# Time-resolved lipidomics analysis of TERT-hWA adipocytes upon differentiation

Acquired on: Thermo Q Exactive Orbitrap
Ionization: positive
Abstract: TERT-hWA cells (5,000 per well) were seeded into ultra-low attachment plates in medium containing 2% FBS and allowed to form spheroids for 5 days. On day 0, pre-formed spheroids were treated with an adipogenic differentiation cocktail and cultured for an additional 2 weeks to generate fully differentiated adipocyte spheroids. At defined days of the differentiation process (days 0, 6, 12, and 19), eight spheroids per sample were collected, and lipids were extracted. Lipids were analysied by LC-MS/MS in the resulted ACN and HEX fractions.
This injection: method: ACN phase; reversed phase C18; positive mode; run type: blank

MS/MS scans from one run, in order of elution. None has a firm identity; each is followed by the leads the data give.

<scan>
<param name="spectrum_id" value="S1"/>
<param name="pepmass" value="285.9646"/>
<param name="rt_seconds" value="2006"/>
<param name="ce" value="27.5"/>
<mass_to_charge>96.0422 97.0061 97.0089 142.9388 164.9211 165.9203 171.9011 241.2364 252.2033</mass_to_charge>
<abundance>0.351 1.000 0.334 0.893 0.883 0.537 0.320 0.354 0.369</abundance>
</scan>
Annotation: Reads as inorganic or metal-containing ion. The spectrum may be mixed.

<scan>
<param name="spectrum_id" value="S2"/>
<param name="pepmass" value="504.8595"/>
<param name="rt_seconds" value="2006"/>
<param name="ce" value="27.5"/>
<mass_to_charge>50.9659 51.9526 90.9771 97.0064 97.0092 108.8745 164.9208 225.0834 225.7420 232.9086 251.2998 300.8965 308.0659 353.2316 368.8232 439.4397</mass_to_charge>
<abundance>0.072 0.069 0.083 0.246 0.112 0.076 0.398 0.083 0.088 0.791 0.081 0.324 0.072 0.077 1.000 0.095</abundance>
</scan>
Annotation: Reads as inorganic or metal-containing ion. This scan alone may not settle the call. The spectrum may be mixed.

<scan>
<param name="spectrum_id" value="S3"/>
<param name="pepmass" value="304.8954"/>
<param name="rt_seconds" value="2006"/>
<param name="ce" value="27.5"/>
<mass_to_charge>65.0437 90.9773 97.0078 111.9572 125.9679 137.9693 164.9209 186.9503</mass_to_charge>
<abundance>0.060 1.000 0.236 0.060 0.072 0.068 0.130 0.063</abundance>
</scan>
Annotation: Reads as inorganic or metal-containing ion. This scan alone may not settle the call.

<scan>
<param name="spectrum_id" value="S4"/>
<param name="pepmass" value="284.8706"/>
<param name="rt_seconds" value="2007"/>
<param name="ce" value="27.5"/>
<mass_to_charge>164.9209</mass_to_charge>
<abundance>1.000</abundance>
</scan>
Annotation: Reads as inorganic or metal-containing ion.

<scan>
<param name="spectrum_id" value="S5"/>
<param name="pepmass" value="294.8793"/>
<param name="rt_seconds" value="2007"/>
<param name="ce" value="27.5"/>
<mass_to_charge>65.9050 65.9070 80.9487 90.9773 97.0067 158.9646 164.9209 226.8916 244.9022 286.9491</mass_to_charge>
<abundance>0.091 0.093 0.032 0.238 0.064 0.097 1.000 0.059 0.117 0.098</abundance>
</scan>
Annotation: Reads as inorganic or metal-containing ion.

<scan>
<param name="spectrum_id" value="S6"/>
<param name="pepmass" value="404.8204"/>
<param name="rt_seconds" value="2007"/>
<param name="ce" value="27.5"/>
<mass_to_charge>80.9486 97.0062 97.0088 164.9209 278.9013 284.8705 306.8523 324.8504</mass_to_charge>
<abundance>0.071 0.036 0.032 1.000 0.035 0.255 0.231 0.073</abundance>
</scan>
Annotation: Reads as inorganic or metal-containing ion.

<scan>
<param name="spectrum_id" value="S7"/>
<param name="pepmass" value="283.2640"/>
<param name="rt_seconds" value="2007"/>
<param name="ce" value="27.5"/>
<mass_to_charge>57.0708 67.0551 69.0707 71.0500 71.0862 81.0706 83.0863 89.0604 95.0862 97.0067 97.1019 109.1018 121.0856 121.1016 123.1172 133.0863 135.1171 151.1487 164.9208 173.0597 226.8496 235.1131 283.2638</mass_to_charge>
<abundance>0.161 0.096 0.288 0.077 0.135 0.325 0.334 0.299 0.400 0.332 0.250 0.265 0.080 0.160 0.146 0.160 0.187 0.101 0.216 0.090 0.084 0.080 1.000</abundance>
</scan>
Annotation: Likely formula C18H34O2 ([M+H]+, ion C18H35O2+).
Peaks: m/z 283.2638 C18H35O2+ precursor | m/z 151.1487 C11H19+ | m/z 135.1171 C10H15+ | m/z 123.1172 C9H15+ | m/z 121.1016 C9H13+ | m/z 109.1018 C8H13+ | m/z 97.1019 C7H13+ | m/z 95.0862 C7H11+ | m/z 83.0863 C6H11+ | m/z 81.0706 C6H9+ | m/z 71.0862 C5H11+ | m/z 71.0500 C4H7O+ | m/z 69.0707 C5H9+ | m/z 67.0551 C5H7+ | m/z 57.0708 C4H9+

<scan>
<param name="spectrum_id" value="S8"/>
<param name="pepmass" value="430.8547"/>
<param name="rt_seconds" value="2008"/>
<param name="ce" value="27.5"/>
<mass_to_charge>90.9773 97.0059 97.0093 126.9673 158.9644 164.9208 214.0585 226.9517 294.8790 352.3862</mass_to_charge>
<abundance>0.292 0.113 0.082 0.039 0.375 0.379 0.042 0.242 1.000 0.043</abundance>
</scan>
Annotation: Reads as inorganic or metal-containing ion.
